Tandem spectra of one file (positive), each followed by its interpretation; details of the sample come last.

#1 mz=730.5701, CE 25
> 50 %: 184.0728 [C5H15NO4P+]
≤ 15 %: 550.5546 [C36H72NO2+]	730.5730 [precursor]
Which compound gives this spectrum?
Tentative composition C41H81NO7P+. A better scan would help confirm this. Observed at 679 s.

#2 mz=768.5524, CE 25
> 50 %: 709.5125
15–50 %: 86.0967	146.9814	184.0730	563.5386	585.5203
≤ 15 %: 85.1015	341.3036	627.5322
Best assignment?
Tentative composition C43H79NO8P+. The spectrum may be mixed. Observed at 679 s.

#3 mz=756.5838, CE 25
> 50 %: 184.0728
15–50 %: 615.5331
≤ 15 %: 86.0968	341.3043 [C21H41O3+]	756.5893 [precursor]
Identity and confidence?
Tentative composition C41H84NNaO7P+. Another ion of the same compound would help confirm this. Observed at 678 s.

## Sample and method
Sample origin: Homo sapiens
MS platform: ABI Sciex 6600 TripleTOF
Genotype: circLARP2 knockout
Strain: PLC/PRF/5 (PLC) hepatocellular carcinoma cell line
Material: Cultured cells
This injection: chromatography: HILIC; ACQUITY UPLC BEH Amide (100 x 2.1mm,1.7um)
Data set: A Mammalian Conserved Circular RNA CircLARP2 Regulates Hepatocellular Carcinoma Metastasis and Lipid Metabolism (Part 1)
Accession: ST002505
